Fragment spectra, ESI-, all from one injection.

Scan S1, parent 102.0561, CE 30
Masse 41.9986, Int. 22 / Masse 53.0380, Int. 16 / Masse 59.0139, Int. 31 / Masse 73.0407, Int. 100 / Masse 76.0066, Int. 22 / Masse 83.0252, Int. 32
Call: Likely formula C4H9NO2 ([M-H]-, ion C4H8NO2-). Much of the strong signal is not assigned to this ion. Retention time: 170 s.

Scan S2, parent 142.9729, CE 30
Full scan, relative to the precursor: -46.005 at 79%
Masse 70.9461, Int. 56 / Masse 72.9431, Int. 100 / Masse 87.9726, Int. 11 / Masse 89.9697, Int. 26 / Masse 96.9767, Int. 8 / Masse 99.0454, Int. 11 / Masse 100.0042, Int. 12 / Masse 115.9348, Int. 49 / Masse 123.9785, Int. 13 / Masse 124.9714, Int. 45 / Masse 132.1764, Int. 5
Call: Reads as inorganic or metal-containing ion. Retention time: 168 s.

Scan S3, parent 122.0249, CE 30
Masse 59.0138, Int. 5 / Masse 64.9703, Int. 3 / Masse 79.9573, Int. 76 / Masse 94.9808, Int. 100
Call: Tentative composition C6H4NO2-. Much of the strong signal is not assigned to this ion. Retention time: 170 s.

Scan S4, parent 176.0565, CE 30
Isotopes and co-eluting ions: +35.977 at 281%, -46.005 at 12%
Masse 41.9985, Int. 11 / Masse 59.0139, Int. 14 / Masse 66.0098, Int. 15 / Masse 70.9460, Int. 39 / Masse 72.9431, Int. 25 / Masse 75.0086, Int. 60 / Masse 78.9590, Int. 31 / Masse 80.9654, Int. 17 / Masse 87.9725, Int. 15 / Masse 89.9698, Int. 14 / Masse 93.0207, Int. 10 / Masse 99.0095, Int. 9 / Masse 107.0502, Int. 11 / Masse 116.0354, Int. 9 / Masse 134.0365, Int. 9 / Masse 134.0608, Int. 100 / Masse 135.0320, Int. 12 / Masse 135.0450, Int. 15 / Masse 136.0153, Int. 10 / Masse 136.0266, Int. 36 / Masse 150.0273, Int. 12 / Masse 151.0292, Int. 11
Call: Tentative composition C6H10NO5-. Much of the strong signal is not assigned to this ion. Retention time: 172 s.

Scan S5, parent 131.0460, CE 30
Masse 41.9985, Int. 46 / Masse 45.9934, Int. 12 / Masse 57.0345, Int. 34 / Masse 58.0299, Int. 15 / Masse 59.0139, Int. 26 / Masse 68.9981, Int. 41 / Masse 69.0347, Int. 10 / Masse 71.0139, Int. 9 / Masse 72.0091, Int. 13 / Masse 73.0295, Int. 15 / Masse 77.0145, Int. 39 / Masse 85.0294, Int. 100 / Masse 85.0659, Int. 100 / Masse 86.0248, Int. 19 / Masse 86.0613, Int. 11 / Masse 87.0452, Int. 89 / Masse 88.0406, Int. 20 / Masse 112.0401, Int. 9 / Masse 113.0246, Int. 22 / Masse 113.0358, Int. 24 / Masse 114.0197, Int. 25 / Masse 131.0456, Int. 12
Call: Tentative composition C4H7N2O3-. Retention time: 167 s.
Annotated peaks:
41.9985 CNO-
57.0345 C3H5O-
58.0299 C2H4NO-
59.0139 C2H3O2-
68.9981 C3HO2-
71.0139 C3H3O2-
72.0091 C2H2NO2-
73.0295 C3H5O2-
77.0145 C4HN2-
86.0248 C3H4NO2-
88.0406 C3H6NO2-
113.0358 C4H5N2O2-
114.0197 C4H4NO3-
131.0456 precursor

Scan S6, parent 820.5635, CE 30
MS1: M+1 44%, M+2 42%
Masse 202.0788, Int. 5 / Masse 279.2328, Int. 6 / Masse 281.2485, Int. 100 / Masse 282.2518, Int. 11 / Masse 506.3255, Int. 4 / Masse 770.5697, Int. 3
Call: Tentative composition C44H84ClNO8P-. Retention time: 175 s.
Annotated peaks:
279.2328 C18H31O2-
281.2485 C18H33O2-

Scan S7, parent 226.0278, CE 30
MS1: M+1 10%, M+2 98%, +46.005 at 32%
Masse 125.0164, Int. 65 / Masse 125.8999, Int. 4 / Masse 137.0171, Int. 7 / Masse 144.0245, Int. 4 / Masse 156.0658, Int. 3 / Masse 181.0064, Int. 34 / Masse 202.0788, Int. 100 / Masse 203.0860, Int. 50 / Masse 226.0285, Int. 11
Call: Likely formula C10H10ClNO3 ([M-H]-, ion C10H9ClNO3-). Much of the strong signal is not assigned to this ion. Retention time: 174 s.

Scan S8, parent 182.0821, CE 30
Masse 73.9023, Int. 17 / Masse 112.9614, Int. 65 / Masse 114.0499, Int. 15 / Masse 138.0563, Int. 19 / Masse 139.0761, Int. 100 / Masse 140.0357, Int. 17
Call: Tentative composition C9H12NO3-. Retention time: 169 s.
Annotated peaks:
138.0563 C7H8NO2-
139.0761 C8H11O2-
140.0357 C6H6NO3-

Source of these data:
Mass spectrometer: Thermo Orbitrap Exploris 120
Preparation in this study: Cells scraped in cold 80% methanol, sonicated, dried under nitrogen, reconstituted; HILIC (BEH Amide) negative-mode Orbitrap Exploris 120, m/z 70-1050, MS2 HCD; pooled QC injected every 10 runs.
Sample: run type: pooled QC; material: Tumor cells; chromatography: HILIC; ACQUITY UPLC BEH Amide (150 x 2.1 mm, 1.7 μm)
Study: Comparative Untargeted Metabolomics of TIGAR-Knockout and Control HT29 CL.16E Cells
